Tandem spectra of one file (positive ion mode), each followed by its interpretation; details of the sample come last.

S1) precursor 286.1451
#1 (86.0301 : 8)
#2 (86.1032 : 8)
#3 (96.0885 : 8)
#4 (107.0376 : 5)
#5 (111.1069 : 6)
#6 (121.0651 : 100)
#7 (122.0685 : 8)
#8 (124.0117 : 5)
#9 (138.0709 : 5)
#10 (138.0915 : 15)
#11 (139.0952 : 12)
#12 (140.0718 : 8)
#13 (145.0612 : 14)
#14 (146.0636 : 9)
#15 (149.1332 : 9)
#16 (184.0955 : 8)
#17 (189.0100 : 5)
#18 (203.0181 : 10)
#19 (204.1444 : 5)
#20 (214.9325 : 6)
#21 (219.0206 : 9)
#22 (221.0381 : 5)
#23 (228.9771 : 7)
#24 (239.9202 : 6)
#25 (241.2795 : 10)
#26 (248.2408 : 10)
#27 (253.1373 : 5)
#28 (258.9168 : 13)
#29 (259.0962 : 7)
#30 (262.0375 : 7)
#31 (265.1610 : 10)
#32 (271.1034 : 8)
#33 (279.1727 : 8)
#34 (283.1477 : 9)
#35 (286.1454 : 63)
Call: Likely formula C17H19NO3 ([M+H]+, ion C17H20NO3+). (p = 0.76). It comes off at 3.0 min.
Annotated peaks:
  m/z 121.0651 C8H9O+ (loss of C9H11NO2)
  m/z 138.0915 C8H12NO+ (loss of C9H8O2)
  m/z 140.0718 C7H10NO2+ (loss of C10H10O)
  m/z 149.1332 C11H17+ (loss of C6H3NO3)
  m/z 184.0955 C9H14NO3+ (loss of C8H6)
  m/z 286.1454 precursor
Structure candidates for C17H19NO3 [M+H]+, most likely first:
  3-(4-hydroxyphenyl)-N-[2-(4-hydroxyphenyl)ethyl]propanamide, O=C(CCc1ccc(O)cc1)NCCc1ccc(O)cc1 (21%)
  N-[2-(4-hydroxyphenyl)ethyl]-2-(4-methoxyphenyl)acetamide, COc1ccc(CC(=O)NCCc2ccc(O)cc2)cc1 (9%)
  3-(4-hydroxyphenyl)-N-[2-(3-hydroxyphenyl)ethyl]propanamide, O=C(CCc1ccc(O)cc1)NCCc1cccc(O)c1 (6%)
  3-(3-hydroxyphenyl)-N-[2-(4-hydroxyphenyl)ethyl]propanamide, O=C(CCc1cccc(O)c1)NCCc1ccc(O)cc1 (4%)
  none of these (60%)

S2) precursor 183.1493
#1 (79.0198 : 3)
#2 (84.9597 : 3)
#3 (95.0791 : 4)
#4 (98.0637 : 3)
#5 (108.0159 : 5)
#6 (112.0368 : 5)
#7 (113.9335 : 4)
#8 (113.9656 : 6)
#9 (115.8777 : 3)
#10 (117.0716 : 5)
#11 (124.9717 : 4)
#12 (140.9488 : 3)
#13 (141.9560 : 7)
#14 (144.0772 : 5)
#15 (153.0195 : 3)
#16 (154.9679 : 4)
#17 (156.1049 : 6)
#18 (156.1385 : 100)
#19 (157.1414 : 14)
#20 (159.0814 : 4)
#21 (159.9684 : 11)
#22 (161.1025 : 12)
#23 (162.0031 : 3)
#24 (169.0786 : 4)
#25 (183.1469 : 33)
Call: Likely formula C10H18N2O ([M+H]+, ion C10H19N2O+). A better scan would help confirm this. (p = 0.83). It comes off at 3.0 min.
Annotated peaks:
  m/z 156.1385 C9H18NO+ (loss of HCN)

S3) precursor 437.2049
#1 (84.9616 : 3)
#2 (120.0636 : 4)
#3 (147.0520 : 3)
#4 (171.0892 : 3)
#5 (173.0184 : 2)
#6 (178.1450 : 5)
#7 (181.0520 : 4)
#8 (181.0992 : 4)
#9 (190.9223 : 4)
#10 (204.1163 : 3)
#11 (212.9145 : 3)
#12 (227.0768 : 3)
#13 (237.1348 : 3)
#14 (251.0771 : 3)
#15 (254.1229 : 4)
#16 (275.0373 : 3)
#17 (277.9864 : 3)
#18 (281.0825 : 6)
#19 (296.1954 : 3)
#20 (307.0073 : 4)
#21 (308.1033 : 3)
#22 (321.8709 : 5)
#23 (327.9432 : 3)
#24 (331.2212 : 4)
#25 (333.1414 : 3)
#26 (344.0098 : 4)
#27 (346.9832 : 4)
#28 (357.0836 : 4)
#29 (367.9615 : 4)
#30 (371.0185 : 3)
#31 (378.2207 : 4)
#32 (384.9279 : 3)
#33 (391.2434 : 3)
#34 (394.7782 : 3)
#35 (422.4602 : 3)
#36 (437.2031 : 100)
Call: Ion formula probably C23H30N2NaO5+. A better scan would help confirm this. It comes off at 3.0 min.

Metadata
Sample origin: Homo sapiens
MS platform: impact
Material: feces
Method: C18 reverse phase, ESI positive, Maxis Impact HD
Clinical group: healthy
Extract: ethanol-water (9:1)
Time: day 6
Study: Malawi Legume Study
